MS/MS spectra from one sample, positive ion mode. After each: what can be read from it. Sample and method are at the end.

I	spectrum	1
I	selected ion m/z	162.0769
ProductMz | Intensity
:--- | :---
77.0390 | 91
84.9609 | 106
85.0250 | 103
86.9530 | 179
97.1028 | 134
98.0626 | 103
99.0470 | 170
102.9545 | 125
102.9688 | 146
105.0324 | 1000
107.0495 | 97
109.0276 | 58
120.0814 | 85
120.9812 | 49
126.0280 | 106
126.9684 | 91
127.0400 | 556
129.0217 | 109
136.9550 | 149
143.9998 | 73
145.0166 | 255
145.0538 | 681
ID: Ion formula C6H12NO4+; adduct and structure open. Much of the strong signal is not assigned to this ion. tR 70 s.

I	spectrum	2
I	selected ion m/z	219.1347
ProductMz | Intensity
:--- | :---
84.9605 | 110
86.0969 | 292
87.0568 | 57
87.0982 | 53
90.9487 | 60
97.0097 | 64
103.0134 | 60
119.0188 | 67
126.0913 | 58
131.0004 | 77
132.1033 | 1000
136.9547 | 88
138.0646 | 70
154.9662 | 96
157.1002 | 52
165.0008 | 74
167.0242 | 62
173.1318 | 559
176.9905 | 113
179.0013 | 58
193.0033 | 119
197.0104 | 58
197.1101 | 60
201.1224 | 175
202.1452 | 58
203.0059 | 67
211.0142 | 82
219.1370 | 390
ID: [M+H]+ of C9H18N2O4; a weak lead is Serylleucine, CC(C)CC(NC(=O)C(N)CO)C(=O)O or something close to it. tR 70 s.
Peak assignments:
- 219.1370 = precursor
- 132.1033 = C6H14NO2+
- 126.0913 = C7H12NO+
- 103.0134 = C2H3N2O3+
- 86.0969 = C5H12N+
Chance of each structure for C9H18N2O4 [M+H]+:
- Serylleucine, CC(C)CC(NC(=O)C(N)CO)C(=O)O (0.43)
- Ser-Ile, CCC(C)C(NC(=O)C(N)CO)C(=O)O (0.08)
- CC(C)CC(NC(=O)C(O)CN)C(=O)O (0.06)
- none of these (0.43)

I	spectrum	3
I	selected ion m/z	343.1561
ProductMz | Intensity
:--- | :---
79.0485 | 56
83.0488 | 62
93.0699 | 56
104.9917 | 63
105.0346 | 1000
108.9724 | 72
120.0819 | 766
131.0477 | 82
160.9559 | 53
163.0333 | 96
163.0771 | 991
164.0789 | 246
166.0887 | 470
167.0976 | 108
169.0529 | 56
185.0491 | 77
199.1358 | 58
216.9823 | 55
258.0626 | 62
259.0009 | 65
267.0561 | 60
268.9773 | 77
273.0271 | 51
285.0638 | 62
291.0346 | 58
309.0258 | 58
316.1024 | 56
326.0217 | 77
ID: Fragments with one fitting formula: 120.0819 C8H10N+, 93.0699 C7H9+. Often a marker: 120.0819 (phenylalanine immonium); isomers are possible. tR 71 s.

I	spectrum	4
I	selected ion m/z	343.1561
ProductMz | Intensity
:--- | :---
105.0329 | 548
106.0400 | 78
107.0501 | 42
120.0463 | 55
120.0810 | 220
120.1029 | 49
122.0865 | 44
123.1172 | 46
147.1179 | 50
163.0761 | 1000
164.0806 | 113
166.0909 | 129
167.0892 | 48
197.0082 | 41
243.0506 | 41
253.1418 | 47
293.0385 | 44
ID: Fragments with one fitting formula: 147.1179 C11H15+, 120.0810 C8H10N+, 106.0400 C5H4N3+. Often a marker: 120.0810 (phenylalanine immonium); isomers are possible. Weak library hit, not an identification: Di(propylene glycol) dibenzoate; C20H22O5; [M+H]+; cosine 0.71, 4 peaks. tR 71 s.

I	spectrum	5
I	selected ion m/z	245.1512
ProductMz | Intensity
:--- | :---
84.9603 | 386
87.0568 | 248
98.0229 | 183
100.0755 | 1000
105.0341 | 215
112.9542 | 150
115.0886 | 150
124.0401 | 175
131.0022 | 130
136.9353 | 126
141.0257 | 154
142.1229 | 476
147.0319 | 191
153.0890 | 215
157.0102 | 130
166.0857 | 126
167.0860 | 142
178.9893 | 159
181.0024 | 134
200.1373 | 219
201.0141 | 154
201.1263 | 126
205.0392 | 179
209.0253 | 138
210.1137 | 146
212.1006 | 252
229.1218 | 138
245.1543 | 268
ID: Tentative composition C11H21N2O4+. Much of the strong signal is not assigned to this ion. tR 74 s.

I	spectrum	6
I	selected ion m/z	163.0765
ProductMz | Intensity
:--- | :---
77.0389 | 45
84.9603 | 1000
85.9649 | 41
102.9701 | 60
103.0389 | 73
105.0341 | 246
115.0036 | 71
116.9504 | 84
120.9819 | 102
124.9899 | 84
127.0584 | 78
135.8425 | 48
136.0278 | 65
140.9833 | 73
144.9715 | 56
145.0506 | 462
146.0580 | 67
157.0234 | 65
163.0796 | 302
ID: Ion formula C10H11O2+; adduct and structure open. A better scan would help confirm this. Much of the strong signal is not assigned to this ion. tR 74 s.

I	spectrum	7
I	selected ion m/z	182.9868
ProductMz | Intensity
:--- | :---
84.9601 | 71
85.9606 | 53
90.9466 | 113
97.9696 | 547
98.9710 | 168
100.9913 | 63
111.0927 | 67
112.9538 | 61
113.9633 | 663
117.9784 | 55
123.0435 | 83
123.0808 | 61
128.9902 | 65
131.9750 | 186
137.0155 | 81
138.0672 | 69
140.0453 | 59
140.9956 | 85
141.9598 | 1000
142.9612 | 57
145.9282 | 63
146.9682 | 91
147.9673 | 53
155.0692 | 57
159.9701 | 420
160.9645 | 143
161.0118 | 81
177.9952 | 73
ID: Likely inorganic or metal-containing ion. A better scan would help confirm this. tR 74 s.

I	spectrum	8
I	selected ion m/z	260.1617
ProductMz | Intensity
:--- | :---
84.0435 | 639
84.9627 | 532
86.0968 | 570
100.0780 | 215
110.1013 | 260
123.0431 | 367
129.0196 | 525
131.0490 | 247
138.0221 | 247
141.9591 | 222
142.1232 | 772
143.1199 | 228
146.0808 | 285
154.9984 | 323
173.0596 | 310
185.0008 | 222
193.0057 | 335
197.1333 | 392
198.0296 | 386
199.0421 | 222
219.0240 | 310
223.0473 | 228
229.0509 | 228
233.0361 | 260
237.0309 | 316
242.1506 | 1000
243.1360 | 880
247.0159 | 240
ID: Likely formula C11H21N3O4 ([M+H]+, ion C11H22N3O4+). Much of the strong signal is not assigned to this ion. tR 75 s.

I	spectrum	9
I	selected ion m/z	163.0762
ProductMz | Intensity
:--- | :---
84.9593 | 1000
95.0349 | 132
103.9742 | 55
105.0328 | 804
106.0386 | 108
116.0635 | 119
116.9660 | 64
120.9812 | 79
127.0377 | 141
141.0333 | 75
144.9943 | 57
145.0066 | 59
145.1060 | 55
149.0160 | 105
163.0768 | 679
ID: Ion formula C10H11O2+; adduct and structure open. May be an in-source fragment. tR 75 s.

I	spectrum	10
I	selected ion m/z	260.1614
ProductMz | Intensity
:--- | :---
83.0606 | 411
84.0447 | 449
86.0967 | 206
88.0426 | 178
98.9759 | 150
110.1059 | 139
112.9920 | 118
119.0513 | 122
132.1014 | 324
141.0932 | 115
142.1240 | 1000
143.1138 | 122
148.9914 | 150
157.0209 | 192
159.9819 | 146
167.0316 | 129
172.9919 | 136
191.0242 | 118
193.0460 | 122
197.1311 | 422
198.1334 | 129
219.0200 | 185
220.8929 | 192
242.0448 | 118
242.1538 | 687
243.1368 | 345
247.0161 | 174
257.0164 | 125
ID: Tentative composition C11H22N3O4+. tR 76 s.

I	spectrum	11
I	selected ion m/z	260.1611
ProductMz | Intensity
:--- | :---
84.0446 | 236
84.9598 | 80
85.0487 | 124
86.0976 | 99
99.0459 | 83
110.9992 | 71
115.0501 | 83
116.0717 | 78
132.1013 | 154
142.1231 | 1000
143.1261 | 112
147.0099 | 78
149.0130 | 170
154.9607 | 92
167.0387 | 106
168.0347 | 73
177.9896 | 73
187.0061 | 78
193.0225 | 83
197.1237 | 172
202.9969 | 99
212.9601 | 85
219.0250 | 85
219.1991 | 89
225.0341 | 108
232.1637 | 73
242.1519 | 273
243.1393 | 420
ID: Tentative composition C11H22N3O4+. tR 77 s.
Peak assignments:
- 242.1519 = C11H20N3O3+
- 142.1231 = C8H16NO+
- 132.1013 = C6H14NO2+
- 116.0717 = C5H10NO2+
- 115.0501 = C4H7N2O2+
- 86.0976 = C5H12N+
- 84.0446 = C4H6NO+

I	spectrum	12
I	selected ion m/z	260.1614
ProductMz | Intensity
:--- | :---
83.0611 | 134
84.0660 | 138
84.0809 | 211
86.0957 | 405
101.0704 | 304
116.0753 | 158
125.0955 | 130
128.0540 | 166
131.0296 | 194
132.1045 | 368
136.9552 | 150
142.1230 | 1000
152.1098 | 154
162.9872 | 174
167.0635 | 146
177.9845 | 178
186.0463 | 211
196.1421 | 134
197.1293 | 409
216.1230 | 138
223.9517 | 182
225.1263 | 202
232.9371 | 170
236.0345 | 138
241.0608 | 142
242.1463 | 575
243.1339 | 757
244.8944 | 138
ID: Ion formula C11H22N3O4+; adduct and structure open. tR 78 s.

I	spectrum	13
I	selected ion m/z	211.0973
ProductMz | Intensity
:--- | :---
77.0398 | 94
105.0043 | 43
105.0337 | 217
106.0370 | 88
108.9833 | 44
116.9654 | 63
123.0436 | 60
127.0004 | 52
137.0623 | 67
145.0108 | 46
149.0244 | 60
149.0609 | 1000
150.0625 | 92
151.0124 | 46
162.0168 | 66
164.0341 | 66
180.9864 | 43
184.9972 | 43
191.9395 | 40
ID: Likely 2-(2-Hydroxyethoxy)ethyl benzoate, O=C(OCCOCCO)c1ccccc1 (C11H14O4, [M+H]+). A better scan would help confirm this. tR 78 s.
Peak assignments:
- 149.0609 = C9H9O2+ (piece *CCOC(=O)c1ccccc1)
- 149.0244 = C8H5O3+
- 123.0436 = C7H7O2+ (piece *OC(=O)c1ccccc1)
- 105.0337 = C7H5O+ benzoyl
- 77.0398 = C6H5+ phenyl
Chance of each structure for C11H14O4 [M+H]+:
- 2-(2-Hydroxyethoxy)ethyl benzoate, O=C(OCCOCCO)c1ccccc1 (0.77)
- none of these (0.23)

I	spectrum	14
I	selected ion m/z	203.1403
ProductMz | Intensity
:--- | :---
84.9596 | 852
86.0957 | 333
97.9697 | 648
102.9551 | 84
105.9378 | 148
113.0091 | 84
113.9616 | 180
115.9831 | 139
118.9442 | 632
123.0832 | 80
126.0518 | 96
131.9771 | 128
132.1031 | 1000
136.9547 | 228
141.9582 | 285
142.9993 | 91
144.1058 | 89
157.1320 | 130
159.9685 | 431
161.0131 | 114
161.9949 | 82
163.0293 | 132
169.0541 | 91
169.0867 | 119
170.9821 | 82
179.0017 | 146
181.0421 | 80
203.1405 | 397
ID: Likely formula C9H18N2O3 ([M+H]+, ion C9H19N2O3+). Much of the strong signal is not assigned to this ion. tR 79 s.

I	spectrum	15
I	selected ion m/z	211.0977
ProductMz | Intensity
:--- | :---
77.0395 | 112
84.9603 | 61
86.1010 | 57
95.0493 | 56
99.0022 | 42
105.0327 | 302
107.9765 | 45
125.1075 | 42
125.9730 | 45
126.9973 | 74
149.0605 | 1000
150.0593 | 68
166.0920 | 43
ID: Likely 2-(2-Hydroxyethoxy)ethyl benzoate, O=C(OCCOCCO)c1ccccc1 (C11H14O4, [M+H]+). Likely class: Benzene and substituted derivatives. A better scan would help confirm this. tR 79 s.
Peak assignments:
- 149.0605 = C9H9O2+ (piece *CCOC(=O)c1ccccc1)
- 95.0493 = C6H7O+
- 77.0395 = C6H5+ phenyl
Chance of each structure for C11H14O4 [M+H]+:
- 2-(2-Hydroxyethoxy)ethyl benzoate, O=C(OCCOCCO)c1ccccc1 (0.77)
- none of these (0.23)

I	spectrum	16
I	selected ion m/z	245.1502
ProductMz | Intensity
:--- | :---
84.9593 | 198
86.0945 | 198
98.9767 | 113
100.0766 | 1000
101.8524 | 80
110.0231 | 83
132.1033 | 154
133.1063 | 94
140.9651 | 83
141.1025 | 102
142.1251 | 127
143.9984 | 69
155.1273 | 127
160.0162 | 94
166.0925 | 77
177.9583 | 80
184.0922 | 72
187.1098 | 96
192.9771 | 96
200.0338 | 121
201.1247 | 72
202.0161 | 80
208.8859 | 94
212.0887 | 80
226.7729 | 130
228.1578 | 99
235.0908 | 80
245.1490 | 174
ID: Likely formula C11H20N2O4 ([M+H]+, ion C11H21N2O4+). tR 80 s.
Peak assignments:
- 245.1490 = precursor
- 201.1247 = C9H17N2O3+
- 141.1025 = C7H13N2O+
- 132.1033 = C6H14NO2+
- 110.0231 = C5H4NO2+
- 100.0766 = C5H10NO+

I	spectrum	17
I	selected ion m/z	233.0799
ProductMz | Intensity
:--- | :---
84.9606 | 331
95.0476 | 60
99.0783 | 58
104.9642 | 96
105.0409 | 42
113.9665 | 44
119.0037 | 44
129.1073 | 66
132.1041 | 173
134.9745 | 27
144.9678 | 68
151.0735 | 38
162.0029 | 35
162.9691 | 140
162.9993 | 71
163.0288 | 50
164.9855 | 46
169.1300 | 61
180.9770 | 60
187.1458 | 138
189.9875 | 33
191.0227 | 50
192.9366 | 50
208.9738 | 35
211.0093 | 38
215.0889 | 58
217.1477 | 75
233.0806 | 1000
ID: Ion formula C11H14NaO4+; adduct and structure open. This ion alone may not settle the call. tR 80 s.

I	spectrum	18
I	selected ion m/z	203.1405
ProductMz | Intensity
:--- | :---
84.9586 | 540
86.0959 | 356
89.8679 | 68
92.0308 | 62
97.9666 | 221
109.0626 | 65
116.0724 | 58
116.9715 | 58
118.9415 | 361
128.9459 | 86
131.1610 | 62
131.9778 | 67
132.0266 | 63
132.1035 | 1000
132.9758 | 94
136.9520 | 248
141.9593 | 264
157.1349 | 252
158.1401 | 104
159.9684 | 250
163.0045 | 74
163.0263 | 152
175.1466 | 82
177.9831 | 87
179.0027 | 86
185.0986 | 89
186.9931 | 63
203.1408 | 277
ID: Likely formula C9H18N2O3 ([M+H]+, ion C9H19N2O3+). Much of the strong signal is not assigned to this ion. tR 81 s.

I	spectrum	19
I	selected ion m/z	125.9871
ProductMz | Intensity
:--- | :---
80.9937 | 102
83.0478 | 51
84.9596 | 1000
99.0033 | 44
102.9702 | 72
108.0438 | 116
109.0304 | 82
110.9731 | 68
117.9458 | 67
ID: Likely inorganic or metal-containing ion. tR 81 s.

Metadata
Source: Homo sapiens
Acquired on: maXis
Preparation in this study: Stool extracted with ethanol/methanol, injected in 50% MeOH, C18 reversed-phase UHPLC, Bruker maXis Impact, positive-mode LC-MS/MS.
Recent antibiotic use: <1 month
Clinical group: rotavirus vaccine non-responder
Material: stool
Extract: ethanol extraction
Title: CMI - UVA Fecal Metabolomics 10.11.2018
